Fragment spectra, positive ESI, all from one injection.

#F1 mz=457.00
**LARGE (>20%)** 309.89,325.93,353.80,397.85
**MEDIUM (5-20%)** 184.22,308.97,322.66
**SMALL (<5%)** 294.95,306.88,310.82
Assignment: Reads as inorganic or metal-containing ion. Estimated probability 0.65. Eluted at 90 s.

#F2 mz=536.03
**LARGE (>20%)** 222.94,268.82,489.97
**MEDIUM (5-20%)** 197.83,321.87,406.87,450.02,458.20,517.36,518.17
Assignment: Reads as inorganic or metal-containing ion. Estimated probability 0.65. Eluted at 777 s.

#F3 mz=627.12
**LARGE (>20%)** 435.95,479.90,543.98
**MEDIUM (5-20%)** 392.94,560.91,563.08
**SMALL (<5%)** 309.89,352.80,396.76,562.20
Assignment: Reads as inorganic or metal-containing ion. Estimated probability 0.65. Eluted at 641 s.

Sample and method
Organism: Microcystis aeruginosa
MS platform: LCQ Classic
Project: Microcystis aeruginosa
Keywords: proteomics
